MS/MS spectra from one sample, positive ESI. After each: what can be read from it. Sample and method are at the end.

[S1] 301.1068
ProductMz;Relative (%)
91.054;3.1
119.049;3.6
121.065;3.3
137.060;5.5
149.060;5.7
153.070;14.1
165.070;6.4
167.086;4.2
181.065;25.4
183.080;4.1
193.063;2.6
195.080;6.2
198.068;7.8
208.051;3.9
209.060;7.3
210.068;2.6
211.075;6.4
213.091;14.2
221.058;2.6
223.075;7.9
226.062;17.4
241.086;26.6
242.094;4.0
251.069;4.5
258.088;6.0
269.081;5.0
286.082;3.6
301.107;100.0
[M+H]+ of C17H16O5; a weak lead is COc1cc(C=Cc2cc(C=O)c(O)c(OC)c2)ccc1O or something close to it. Retention 212 s.
Peak formulas, by exact mass: 91.054 = C7H7+ | 119.049 = C8H7O+ | 121.065 = C8H9O+ | 137.060 = C8H9O2+ | 149.060 = C9H9O2+ | 153.070 = C12H9+ | 165.070 = C13H9+ | 167.086 = C13H11+ | 181.065 = C13H9O+ | 183.080 = C13H11O+ | 195.080 = C14H11O+ | 198.068 = C13H10O2+• | 208.051 = C14H8O2+• | 209.060 = C14H9O2+ | 211.075 = C14H11O2+ | 213.091 = C14H13O2+ | 223.075 = C15H11O2+ | 226.062 = C14H10O3+• | 241.086 = C15H13O3+ | 242.094 = C15H14O3+• | 251.069 = C16H11O3+ | 258.088 = C15H14O4+• | 269.081 = C16H13O4+ | 301.107 = precursor
Ranked candidates for C17H16O5 [M+H]+: 0.36 COc1cc(C=Cc2cc(C=O)c(O)c(OC)c2)ccc1O | 0.13 2,3-bis(4-hydroxy-3-methoxyphenyl)prop-2-enal, COc1cc(C=C(C=O)c2ccc(O)c(OC)c2)ccc1O | 0.04 COc1cc(C=Cc2cc(C=O)cc(OC)c2O)ccc1O (in silico) | 0.03 COc1cc(C=Cc2ccc(O)c(OC)c2C=O)ccc1O | 0.44 not listed

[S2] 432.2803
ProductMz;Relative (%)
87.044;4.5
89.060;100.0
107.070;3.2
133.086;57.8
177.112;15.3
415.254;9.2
Likely Nonaethylene glycol, OCCOCCOCCOCCOCCOCCOCCOCCOCCO (C18H38O10, [M+NH4]+). Class: Organooxygen compounds. Retention 160 s.
Peak formulas, by exact mass: 87.044 = C4H7O2+ | 89.060 = C4H9O2+ | 133.086 = C6H13O3+ | 177.112 = C8H17O4+ | 415.254 = C18H39O10+
Ranked candidates for C18H38O10 [M+NH4]+: 0.88 Nonaethylene glycol, OCCOCCOCCOCCOCCOCCOCCOCCOCCO | 0.12 not listed

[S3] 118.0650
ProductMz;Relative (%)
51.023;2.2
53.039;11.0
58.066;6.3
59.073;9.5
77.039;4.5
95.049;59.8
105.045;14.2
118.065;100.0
Best ion formula, uncertain: C8H8N+. Retention 209 s.

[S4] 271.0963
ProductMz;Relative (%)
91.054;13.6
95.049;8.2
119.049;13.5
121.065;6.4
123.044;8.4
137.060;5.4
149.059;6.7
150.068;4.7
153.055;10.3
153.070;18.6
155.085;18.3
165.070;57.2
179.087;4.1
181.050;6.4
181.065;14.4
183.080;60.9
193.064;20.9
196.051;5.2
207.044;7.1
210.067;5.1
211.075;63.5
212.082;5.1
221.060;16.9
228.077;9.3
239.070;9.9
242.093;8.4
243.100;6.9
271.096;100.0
[M+H]+ of C16H14O4; a weak lead is COc1cc(C=Cc2ccc(O)c(C=O)c2)ccc1O or something close to it. Class: Stilbenes. Retention 162 s.
Peak formulas, by exact mass: 91.054 = C7H7+ | 95.049 = C6H7O+ | 119.049 = C8H7O+ | 121.065 = C8H9O+ | 123.044 = C7H7O2+ | 137.060 = C8H9O2+ | 149.059 = C9H9O2+ | 153.055 = C8H9O3+ | 153.070 = C12H9+ | 155.085 = C12H11+ | 165.070 = C13H9+ | 181.050 = C9H9O4+ | 181.065 = C13H9O+ | 183.080 = C13H11O+ | 193.064 = C14H9O+ | 211.075 = C14H11O2+ | 221.060 = C15H9O2+ | 228.077 = C14H12O3+• | 239.070 = C15H11O3+ | 242.093 = C15H14O3+• | 271.096 = precursor
Ranked candidates for C16H14O4 [M+H]+: 0.12 COc1cc(C=Cc2ccc(O)c(C=O)c2)ccc1O | 0.05 COc1cc(C=Cc2ccc(O)cc2)cc(C=O)c1O (in silico) | 0.83 not listed

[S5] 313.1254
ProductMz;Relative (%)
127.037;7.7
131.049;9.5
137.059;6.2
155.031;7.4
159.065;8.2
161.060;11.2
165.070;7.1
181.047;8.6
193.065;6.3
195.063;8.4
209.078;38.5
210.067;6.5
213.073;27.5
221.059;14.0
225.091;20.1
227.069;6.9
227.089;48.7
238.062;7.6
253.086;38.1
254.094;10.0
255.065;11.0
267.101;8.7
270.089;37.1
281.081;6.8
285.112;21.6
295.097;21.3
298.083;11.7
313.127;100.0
Best ion formula, uncertain: C13H22NaO7+. A better scan would help confirm this. Retention 214 s.

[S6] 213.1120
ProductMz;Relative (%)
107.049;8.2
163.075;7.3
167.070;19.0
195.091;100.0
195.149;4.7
Best ion formula, uncertain: C11H17O4+. Some main peaks are unassigned, so the spectrum may be mixed. Retention 166 s.

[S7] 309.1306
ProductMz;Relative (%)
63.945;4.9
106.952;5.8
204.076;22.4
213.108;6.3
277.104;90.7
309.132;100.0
Best ion formula, uncertain: C14H22NaO6+. Retention 158 s.
Peak formulas, by exact mass: 204.076 = C10H13NaO3+• | 277.104 = C13H18NaO5+ | 309.132 = precursor

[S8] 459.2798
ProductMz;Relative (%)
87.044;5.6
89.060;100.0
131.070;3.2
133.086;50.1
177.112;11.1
Likely decaethylene glycol, OCCOCCOCCOCCOCCOCCOCCOCCOCCOCCO (C20H42O11, [M+H]+). Class: Organooxygen compounds. Retention 168 s.
Peak formulas, by exact mass: 87.044 = C4H7O2+ | 89.060 = C4H9O2+ | 133.086 = C6H13O3+ | 177.112 = C8H17O4+
Ranked candidates for C20H42O11 [M+H]+: 0.71 decaethylene glycol, OCCOCCOCCOCCOCCOCCOCCOCCOCCOCCO | 0.29 not listed

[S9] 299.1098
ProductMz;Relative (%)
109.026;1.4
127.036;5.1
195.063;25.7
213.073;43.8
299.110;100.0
Likely 3R-[3R-(3R-Hydroxybutyryloxy)-butyryloxy)buteric acid, CC(O)CC(=O)OC(C)CC(=O)OC(C)CC(=O)O (C12H20O7, [M+Na]+). Retention 189 s.
Peak formulas, by exact mass: 127.036 = C4H8NaO3+ | 195.063 = C8H12NaO4+ | 213.073 = C8H14NaO5+ | 299.110 = precursor
Ranked candidates for C12H20O7 [M+Na]+: 0.71 3R-[3R-(3R-Hydroxybutyryloxy)-butyryloxy)buteric acid, CC(O)CC(=O)OC(C)CC(=O)OC(C)CC(=O)O | 0.29 not listed

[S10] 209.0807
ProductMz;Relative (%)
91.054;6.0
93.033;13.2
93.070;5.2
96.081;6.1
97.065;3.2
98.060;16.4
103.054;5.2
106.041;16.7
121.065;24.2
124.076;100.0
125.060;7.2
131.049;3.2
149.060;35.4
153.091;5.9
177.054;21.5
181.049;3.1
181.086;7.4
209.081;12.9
Composition C11H13O4+; not identified further. Retention 179 s.

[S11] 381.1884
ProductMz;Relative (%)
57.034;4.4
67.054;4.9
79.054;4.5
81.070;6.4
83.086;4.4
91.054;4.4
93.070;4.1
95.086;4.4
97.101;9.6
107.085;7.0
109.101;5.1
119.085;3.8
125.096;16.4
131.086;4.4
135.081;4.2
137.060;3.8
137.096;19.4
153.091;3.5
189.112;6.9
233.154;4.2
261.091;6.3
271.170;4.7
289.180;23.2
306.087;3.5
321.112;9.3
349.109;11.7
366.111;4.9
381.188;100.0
Best ion formula, uncertain: C18H30NaO7+. This ion alone may not settle the call. Retention 246 s.
Peak formulas, by exact mass: 57.034 = C3H5O+ | 67.054 = C5H7+ | 79.054 = C6H7+ | 81.070 = C6H9+ | 83.086 = C6H11+ | 91.054 = C7H7+ | 93.070 = C7H9+ | 95.086 = C7H11+ | 97.101 = C7H13+ | 107.085 = C8H11+ | 109.101 = C8H13+ | 119.085 = C9H11+ | 125.096 = C8H13O+ | 131.086 = C10H11+ | 135.081 = C9H11O+ | 137.060 = C8H9O2+ | 137.096 = C9H13O+ | 153.091 = C9H13O2+ | 189.112 = C9H17O4+ | 233.154 = C15H21O2+ | 289.180 = C18H25O3+ | 381.188 = precursor

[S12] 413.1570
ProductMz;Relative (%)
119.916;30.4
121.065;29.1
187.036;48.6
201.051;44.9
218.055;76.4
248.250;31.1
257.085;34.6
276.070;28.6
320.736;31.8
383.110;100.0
Best ion formula, uncertain: C21H26NaO7+. Retention 190 s.
Peak formulas, by exact mass: 121.065 = C8H9O+ | 187.036 = C9H8NaO3+ | 201.051 = C10H10NaO3+ | 218.055 = C10H11NaO4+• | 383.110 = C19H20NaO7+

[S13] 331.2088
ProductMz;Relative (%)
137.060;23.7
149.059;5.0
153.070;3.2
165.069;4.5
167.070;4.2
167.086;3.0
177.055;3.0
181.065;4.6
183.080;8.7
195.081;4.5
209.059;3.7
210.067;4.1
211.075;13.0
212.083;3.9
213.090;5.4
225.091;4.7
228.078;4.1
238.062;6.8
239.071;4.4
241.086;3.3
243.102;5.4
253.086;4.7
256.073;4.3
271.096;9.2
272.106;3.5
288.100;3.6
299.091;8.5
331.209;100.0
Composition C15H32NaO6+; not identified further. This ion alone may not settle the call. Retention 208 s.

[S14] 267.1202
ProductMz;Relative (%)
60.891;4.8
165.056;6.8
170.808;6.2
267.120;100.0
Best ion formula, uncertain: C12H20NaO5+. This ion alone may not settle the call. Retention 177 s.

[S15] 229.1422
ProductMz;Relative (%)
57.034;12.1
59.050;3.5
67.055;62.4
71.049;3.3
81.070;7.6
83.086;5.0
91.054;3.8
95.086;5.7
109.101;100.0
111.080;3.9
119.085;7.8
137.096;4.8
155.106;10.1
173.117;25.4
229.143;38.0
Small ions: 173.117 C9H17O3+, 155.106 C9H15O2+, 109.101 C8H13+, 95.086 C7H11+, 83.086 C6H11+, 81.070 C6H9+, 67.055 C5H7+. Candidate ion formulas, none certain: C11H18N4Na+ 0.11. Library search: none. Retention 199 s.

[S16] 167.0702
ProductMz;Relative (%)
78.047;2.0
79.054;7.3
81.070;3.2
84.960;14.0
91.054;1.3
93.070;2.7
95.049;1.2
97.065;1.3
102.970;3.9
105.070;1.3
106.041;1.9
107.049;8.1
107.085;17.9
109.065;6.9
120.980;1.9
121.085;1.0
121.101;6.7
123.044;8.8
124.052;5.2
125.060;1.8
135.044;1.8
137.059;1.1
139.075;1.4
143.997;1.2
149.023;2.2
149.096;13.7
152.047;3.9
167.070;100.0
C9H11O3+; most likely C9H10O3 as [M+H]+. No structure assigned. Retention 165 s.
Peak formulas, by exact mass: 78.047 = C6H6+• | 79.054 = C6H7+ | 81.070 = C6H9+ | 91.054 = C7H7+ | 93.070 = C7H9+ | 95.049 = C6H7O+ | 97.065 = C6H9O+ | 105.070 = C8H9+ | 106.041 = C7H6O+• | 107.049 = C7H7O+ | 109.065 = C7H9O+ | 123.044 = C7H7O2+ | 124.052 = C7H8O2+• | 125.060 = C7H9O2+ | 135.044 = C8H7O2+ | 137.059 = C8H9O2+ | 139.075 = C8H11O2+ | 152.047 = C8H8O3+• | 167.070 = precursor

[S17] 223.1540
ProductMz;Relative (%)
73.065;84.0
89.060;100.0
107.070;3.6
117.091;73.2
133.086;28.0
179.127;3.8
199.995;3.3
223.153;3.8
Likely 3,6,9,12-Tetraoxatetradecan-1-ol, CCOCCOCCOCCOCCO (C10H22O5, [M+H]+). Class: Organooxygen compounds. Retention 138 s.
Peak formulas, by exact mass: 73.065 = C4H9O+ | 89.060 = C4H9O2+ | 117.091 = C6H13O2+ | 133.086 = C6H13O3+ | 223.153 = precursor
Ranked candidates for C10H22O5 [M+H]+: 0.80 3,6,9,12-Tetraoxatetradecan-1-ol, CCOCCOCCOCCOCCO | 0.20 not listed

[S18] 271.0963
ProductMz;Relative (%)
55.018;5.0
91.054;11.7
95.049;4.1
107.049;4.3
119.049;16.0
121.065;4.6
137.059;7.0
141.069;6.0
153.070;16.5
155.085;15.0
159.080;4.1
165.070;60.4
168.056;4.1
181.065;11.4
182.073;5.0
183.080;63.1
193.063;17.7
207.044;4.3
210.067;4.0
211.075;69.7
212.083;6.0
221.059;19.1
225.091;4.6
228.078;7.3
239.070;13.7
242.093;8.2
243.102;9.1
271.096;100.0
[M+H]+ of C16H14O4; a weak lead is COc1cc(C=Cc2ccc(O)c(C=O)c2)ccc1O or something close to it. Class: Stilbenes. Retention 234 s.
Peak formulas, by exact mass: 55.018 = C3H3O+ | 91.054 = C7H7+ | 95.049 = C6H7O+ | 107.049 = C7H7O+ | 119.049 = C8H7O+ | 121.065 = C8H9O+ | 137.059 = C8H9O2+ | 141.069 = C11H9+ | 153.070 = C12H9+ | 155.085 = C12H11+ | 159.080 = C11H11O+ | 165.070 = C13H9+ | 181.065 = C13H9O+ | 183.080 = C13H11O+ | 211.075 = C14H11O2+ | 221.059 = C15H9O2+ | 225.091 = C15H13O2+ | 228.078 = C14H12O3+• | 239.070 = C15H11O3+ | 242.093 = C15H14O3+• | 243.102 = C15H15O3+ | 271.096 = precursor
Ranked candidates for C16H14O4 [M+H]+: 0.12 COc1cc(C=Cc2ccc(O)c(C=O)c2)ccc1O | 0.05 COc1cc(C=Cc2ccc(O)cc2)cc(C=O)c1O (in silico) | 0.83 not listed

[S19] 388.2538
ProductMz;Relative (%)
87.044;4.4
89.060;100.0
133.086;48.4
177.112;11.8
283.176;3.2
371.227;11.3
Likely Octaethylene glycol, OCCOCCOCCOCCOCCOCCOCCOCCO (C16H34O9, [M+NH4]+). Class: Organooxygen compounds. Retention 149 s.
Peak formulas, by exact mass: 87.044 = C4H7O2+ | 89.060 = C4H9O2+ | 133.086 = C6H13O3+ | 177.112 = C8H17O4+ | 371.227 = C16H35O9+
Ranked candidates for C16H34O9 [M+NH4]+: 0.90 Octaethylene glycol, OCCOCCOCCOCCOCCOCCOCCOCCO | 0.10 not listed

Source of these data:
Source given for the study: environmental samples
Instrument: Q Exactive
Method: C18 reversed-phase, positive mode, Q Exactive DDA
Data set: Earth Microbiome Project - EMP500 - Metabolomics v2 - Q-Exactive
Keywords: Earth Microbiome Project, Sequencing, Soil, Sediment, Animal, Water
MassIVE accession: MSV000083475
